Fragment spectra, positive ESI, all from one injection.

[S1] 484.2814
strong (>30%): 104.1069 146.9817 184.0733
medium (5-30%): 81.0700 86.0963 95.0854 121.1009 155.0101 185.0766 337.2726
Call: Fragments with one fitting formula: 121.1009 C9H13+, 104.1069 C5H14NO+, 95.0854 C7H11+, 86.0963 C5H12N+, 81.0700 C6H9+. Commonly read as 104.1069 (choline), though other structures fit. Eluted at 355 s.

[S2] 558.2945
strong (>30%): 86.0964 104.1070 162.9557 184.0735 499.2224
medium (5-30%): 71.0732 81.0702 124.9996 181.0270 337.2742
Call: Likely the lipid LPC 18:2 (C26H50NO7P, [M+K]+). (p = 0.80). Eluted at 351 s.
Peaks:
  499.2224 = C23H41KO7P+
  337.2742 = C21H37O3+
  162.9557 = C2H5KO4P+
  104.1070 = C5H14NO+
  86.0964 = C5H12N+
  81.0702 = C6H9+

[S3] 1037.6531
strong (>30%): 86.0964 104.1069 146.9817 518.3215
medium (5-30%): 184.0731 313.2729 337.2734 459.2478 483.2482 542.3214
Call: Likely the lipid LPC 17:1 (C25H50NO7P, [2M+Na]+). Another ion of the same compound would help confirm this. (p = 0.72). Eluted at 361 s.
Peaks:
  518.3215 = C24H50NNaO7P+
  313.2729 = C19H37O3+
  146.9817 = C2H5NaO4P+
  104.1069 = C5H14NO+
  86.0964 = C5H12N+

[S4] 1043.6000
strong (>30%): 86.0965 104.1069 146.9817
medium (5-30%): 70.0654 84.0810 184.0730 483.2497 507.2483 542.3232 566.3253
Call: Fragments with one fitting formula: 104.1069 C5H14NO+, 86.0965 C5H12N+, 84.0810 C5H10N+, 70.0654 C4H8N+. Commonly read as 104.1069 (choline), though other structures fit. Eluted at 354 s.

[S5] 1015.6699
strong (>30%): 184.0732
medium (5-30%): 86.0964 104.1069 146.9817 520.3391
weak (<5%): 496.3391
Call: Tentatively the lipid LPC 17:1 or its isomer PC O-17:1 (C25H50NO7P, [2M+H]+). Another ion of the same compound would help confirm this. (p = 0.56). Eluted at 361 s.
Peaks:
  496.3391 = C24H51NO7P+
  184.0732 = C5H15NO4P+
  104.1069 = C5H14NO+
  86.0964 = C5H12N+

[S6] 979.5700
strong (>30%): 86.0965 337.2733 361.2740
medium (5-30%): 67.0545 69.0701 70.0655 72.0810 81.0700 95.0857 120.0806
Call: Best ion formula, uncertain: C52H79N6O12+. Another ion of the same compound would help confirm this. (p = 0.60). Eluted at 350 s.
Peaks:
  361.2740 = C23H37O3+
  337.2733 = C21H37O3+
  120.0806 = C8H10N+
  95.0857 = C7H11+
  86.0965 = C5H12N+
  81.0700 = C6H9+
  72.0810 = C4H10N+
  70.0655 = C4H8N+
  69.0701 = C5H9+
  67.0545 = C5H7+

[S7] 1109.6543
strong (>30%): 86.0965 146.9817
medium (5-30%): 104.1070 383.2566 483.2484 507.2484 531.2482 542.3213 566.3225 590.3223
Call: Best ion formula, uncertain: C56H100N2NaO14P2+. Class: Glycerophospholipids. (p = 0.85). Eluted at 353 s.
Peaks:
  146.9817 = C2H5NaO4P+
  104.1070 = C5H14NO+
  86.0965 = C5H12N+

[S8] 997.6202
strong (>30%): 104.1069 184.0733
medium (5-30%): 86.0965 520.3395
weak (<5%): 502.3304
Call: Fragments with one fitting formula: 104.1069 C5H14NO+, 86.0965 C5H12N+. Commonly read as 104.1069 (choline), though other structures fit. Eluted at 355 s.

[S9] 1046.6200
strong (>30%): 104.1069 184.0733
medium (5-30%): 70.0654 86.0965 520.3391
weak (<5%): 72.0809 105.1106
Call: Fragments with one fitting formula: 104.1069 C5H14NO+, 86.0965 C5H12N+, 70.0654 C4H8N+. Commonly read as 104.1069 (choline), though other structures fit. Eluted at 358 s.

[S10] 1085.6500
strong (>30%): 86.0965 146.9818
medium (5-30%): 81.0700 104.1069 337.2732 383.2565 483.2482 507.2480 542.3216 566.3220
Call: Tentatively the lipid LPC 19:3 (C27H50NO7P, [2M+Na]+). Another ion of the same compound would help confirm this. (p = 0.60). Eluted at 352 s.
Peaks:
  146.9818 = C2H5NaO4P+
  104.1069 = C5H14NO+
  86.0965 = C5H12N+
  81.0700 = C6H9+

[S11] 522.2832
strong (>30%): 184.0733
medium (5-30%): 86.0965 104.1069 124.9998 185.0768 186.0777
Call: Likely the lipid LPS 18:2 (C24H44NO9P, [M+H]+). This scan alone may not settle the call. (p = 0.81). Eluted at 353 s.
Peaks:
  184.0733 = C5H15NO4P+
  124.9998 = C2H6O4P+
  104.1069 = C5H14NO+
  86.0965 = C5H12N+

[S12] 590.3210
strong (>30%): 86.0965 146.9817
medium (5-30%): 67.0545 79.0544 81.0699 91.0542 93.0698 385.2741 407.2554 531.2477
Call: Tentatively the lipid LPC 22:6 (C30H50NO7P, [M+Na]+). (p = 0.60). Eluted at 353 s.
Peaks:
  531.2477 = C27H41NaO7P+
  385.2741 = C25H37O3+
  146.9817 = C2H5NaO4P+
  93.0698 = C7H9+
  91.0542 = C7H7+
  86.0965 = C5H12N+
  81.0699 = C6H9+
  79.0544 = C6H7+
  67.0545 = C5H7+

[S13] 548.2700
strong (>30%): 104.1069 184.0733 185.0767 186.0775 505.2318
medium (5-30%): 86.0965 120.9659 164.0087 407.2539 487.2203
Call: Fragments with one fitting formula: 104.1069 C5H14NO+, 86.0965 C5H12N+. Commonly read as 104.1069 (choline), though other structures fit. Eluted at 354 s.

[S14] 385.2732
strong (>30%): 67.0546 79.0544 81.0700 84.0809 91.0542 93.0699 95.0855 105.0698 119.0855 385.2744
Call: Fragments with one fitting formula: 119.0855 C9H11+, 105.0698 C8H9+, 95.0855 C7H11+, 93.0699 C7H9+, 91.0542 C7H7+, 84.0809 C5H10N+, 81.0700 C6H9+, 79.0544 C6H7+, 67.0546 C5H7+. Commonly read as 91.0542 (benzyl or tropylium), 84.0809 (lysine or pipecolate immonium), though other structures fit. Eluted at 349 s.

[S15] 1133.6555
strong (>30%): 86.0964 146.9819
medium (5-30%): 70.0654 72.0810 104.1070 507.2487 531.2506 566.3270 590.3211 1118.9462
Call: Fragments with one fitting formula: 104.1070 C5H14NO+, 86.0964 C5H12N+, 72.0810 C4H10N+, 70.0654 C4H8N+. Commonly read as 104.1070 (choline), 86.0964 (leucine or isoleucine immonium), though other structures fit. Eluted at 354 s.

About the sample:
Organism or sample type: Mus musculus
MS platform: Q Exactive
Preparation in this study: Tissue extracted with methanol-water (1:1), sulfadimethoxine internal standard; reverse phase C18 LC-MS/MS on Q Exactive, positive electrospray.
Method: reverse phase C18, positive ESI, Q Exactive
Extract: methanol-water (1:1)
Material: duodenum
Dataset: ABX 3D Mouse Plates 1-16
